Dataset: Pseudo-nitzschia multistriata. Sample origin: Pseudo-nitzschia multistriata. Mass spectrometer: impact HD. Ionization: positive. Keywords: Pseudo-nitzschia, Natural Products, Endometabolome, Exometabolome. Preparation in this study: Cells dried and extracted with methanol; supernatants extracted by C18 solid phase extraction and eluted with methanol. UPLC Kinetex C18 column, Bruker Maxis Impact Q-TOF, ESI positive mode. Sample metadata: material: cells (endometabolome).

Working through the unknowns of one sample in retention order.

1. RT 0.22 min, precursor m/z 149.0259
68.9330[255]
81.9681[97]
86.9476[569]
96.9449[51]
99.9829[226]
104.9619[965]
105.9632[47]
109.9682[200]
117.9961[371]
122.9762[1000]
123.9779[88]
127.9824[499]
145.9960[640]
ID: Reads as inorganic or metal-containing ion. Estimated probability 0.80.

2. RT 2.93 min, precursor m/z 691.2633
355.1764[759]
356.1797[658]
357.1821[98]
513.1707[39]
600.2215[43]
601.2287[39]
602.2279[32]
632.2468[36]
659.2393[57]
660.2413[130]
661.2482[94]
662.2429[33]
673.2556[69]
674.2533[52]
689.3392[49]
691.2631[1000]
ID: Ranked ion formulas (unconfirmed): C35H39N4O11+ (score 0.10, explains 74%). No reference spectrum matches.

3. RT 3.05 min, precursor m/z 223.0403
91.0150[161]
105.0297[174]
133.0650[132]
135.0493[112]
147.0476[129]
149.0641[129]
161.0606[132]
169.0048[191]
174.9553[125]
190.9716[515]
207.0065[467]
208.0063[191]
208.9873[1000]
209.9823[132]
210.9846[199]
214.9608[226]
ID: Reads as inorganic or metal-containing ion. Estimated probability 0.80.

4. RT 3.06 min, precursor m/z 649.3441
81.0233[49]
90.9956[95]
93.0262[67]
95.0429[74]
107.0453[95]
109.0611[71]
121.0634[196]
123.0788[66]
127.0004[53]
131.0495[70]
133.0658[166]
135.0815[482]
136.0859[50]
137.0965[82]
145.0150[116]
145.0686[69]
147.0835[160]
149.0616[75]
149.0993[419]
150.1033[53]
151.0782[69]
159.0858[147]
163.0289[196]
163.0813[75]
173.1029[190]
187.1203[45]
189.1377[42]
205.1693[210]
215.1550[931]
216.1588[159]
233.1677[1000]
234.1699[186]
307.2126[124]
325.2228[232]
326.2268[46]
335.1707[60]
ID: Low-mass fragments fit 173.1029 C6H13N4O2+, 137.0965 C9H13O+. No formula scored well. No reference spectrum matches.

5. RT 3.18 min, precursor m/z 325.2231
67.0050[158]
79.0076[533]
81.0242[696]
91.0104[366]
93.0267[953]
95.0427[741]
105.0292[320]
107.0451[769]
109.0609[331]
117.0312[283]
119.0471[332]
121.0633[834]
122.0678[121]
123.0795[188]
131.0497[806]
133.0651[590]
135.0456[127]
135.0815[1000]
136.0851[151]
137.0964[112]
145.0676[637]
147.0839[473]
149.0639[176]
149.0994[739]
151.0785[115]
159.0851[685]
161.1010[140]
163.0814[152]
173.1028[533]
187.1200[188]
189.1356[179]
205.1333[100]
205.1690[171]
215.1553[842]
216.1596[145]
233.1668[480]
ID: Low-mass fragments fit 173.1028 C6H13N4O2+. No formula scored well. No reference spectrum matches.

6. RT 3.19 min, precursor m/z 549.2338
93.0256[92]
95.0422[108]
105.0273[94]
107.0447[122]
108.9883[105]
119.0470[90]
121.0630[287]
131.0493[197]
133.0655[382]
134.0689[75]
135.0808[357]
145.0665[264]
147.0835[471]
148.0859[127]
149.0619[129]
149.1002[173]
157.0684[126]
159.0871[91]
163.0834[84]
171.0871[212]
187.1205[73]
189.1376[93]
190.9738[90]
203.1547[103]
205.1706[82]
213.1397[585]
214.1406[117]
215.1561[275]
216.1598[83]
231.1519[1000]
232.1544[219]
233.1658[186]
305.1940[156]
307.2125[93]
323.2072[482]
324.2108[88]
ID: Low-mass fragments fit 171.0871 C6H11N4O2+, 135.0808 C9H11O+. No formula scored well. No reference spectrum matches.

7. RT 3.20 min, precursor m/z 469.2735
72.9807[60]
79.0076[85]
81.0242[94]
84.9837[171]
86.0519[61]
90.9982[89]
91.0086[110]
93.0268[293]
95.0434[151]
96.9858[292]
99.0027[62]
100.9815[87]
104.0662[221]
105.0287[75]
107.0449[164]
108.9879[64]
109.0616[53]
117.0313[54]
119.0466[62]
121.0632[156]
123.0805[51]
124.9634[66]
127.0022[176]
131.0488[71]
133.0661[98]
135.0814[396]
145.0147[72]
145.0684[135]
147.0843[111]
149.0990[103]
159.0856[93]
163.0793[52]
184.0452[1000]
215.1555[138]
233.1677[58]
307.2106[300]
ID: Low-mass fragments fit 131.0488 C9H7O+, 127.0022 C5H3O4+, 123.0805 C8H11O+. No formula scored well. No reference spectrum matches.

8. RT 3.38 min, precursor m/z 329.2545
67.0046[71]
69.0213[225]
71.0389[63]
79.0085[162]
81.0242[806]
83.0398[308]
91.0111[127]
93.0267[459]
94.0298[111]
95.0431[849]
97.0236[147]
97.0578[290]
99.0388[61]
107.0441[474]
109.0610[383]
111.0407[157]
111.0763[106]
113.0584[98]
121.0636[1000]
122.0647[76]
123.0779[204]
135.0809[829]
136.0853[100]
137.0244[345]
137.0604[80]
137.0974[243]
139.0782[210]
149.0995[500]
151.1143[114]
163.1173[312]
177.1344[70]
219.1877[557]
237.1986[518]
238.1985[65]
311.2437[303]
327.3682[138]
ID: Losses from the precursor: H2O to 311.2437. No formula scored well. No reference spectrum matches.

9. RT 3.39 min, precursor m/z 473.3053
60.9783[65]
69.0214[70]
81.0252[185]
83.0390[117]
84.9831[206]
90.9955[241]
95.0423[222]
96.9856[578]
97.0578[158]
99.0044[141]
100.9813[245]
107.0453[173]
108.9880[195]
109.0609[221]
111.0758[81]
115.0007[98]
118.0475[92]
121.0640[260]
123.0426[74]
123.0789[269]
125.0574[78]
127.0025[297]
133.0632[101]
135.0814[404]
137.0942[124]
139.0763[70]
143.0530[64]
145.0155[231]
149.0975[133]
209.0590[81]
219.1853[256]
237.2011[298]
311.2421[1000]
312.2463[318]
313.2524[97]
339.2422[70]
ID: Low-mass fragments fit 127.0025 C5H3O4+. No formula scored well. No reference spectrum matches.

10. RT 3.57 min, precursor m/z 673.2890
109.0610[226] [C2H9N2O3+]
149.0625[321]
150.0652[56]
157.0686[63]
161.0641[56]
184.0453[380] [C4H10NO7+]
197.1063[89]
225.1046[55]
253.1130[124]
400.1557[73] [C25H22NO4+]
404.1880[370] [C28H24N2O+•]
405.1903[95]
432.1860[111]
467.2014[64]
492.2092[212] [C24H32N2O9+•]
493.2102[81]
507.1990[62]
521.2156[71]
522.2200[74]
531.1968[62]
537.2428[59]
539.2258[88]
549.2104[251]
550.2144[101]
553.2434[122]
554.2455[97]
563.2269[98] [C32H35O9+]
581.2385[439] [C33H33N4O6+ (C3H8O3 lost)]
582.2411[158]
613.2675[402]
614.2704[183]
623.2507[111] [C35H35N4O7+ (CH6O2 lost)]
641.2604[1000] [C35H37N4O8+ (CH4O lost)]
642.2623[305]
643.2670[89]
673.2898[131] [precursor]
ID: Likely formula C36H40N4O9 ([M+H]+, ion C36H41N4O9+). Estimated probability 0.81.

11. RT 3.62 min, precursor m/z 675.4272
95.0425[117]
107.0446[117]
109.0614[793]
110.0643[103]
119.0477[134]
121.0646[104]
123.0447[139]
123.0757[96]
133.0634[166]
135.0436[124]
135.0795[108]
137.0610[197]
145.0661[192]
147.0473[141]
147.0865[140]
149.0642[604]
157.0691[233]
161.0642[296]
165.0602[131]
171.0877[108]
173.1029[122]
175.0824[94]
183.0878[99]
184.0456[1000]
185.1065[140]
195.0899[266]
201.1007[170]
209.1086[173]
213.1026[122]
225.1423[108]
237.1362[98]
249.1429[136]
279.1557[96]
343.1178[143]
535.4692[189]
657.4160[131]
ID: Losses from the precursor: H2O to 657.4160. Low-mass fragments fit 173.1029 C6H13N4O2+, 171.0877 C6H11N4O2+, 121.0646 C8H9O+. No formula scored well. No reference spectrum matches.

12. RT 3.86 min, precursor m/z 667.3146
460.2168[12]
461.2243[12]
491.2035[13]
519.2375[26]
520.2406[13]
523.4714[12]
533.2173[18] [C32H29N4O4+]
536.2404[24] [C29H34N3O7+]
575.2617[15]
587.2283[38] [C35H31N4O5+ (C3H12O2 lost)]
588.2321[13]
593.2774[16]
607.2914[242] [C36H39N4O5+ (C2H4O2 lost)]
608.2949[101]
609.2977[23]
619.2224[18]
619.2508[25]
635.2872[19] [C37H39N4O6+ (CH4O lost)]
637.2358[37]
638.2391[12]
638.2659[14]
639.3186[12] [C37H43N4O6+ (CO lost)]
667.3141[1000] [precursor]
ID: Best ion formula, uncertain: C38H43N4O7+. Estimated probability 0.62.

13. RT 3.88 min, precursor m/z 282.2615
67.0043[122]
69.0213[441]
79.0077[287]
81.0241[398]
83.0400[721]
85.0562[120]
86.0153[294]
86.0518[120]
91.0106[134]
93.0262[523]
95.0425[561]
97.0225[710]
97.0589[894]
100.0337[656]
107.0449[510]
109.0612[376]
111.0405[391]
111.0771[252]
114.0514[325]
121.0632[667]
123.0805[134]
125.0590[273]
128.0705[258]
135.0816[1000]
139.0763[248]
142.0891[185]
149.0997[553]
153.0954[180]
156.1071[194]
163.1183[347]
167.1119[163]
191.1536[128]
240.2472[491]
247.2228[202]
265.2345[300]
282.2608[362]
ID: Losses from the precursor: NH3 to 265.2345, H2O + NH3 to 247.2228. No formula scored well. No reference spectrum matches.

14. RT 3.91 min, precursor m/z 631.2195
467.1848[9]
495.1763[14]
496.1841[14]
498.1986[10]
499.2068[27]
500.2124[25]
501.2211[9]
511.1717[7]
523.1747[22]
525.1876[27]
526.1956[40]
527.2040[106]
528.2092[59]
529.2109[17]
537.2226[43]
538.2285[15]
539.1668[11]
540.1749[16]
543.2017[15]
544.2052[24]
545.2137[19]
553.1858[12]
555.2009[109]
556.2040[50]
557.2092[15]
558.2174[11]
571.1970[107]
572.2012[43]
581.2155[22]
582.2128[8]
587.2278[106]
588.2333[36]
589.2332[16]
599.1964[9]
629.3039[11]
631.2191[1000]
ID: Likely formula C36H30N4O7 ([M+H]+, ion C36H31N4O7+).

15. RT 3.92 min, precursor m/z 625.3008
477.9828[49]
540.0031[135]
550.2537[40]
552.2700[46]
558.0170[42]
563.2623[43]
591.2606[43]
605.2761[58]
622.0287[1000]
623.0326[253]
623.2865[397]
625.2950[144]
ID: Best ion formula, uncertain: C36H41N4O6+. A better scan would help confirm this. Some main peaks are unassigned, so the spectrum may be mixed.

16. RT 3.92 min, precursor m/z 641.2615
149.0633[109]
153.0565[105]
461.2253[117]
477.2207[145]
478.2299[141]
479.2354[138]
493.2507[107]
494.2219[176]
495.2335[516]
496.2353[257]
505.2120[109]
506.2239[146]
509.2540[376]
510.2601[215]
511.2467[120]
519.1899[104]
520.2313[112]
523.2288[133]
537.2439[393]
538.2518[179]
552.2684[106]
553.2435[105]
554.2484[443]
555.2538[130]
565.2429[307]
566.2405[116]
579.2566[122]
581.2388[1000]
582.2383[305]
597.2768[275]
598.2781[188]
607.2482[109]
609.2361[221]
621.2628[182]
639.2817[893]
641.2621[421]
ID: Best ion formula, uncertain: C35H37N4O8+.
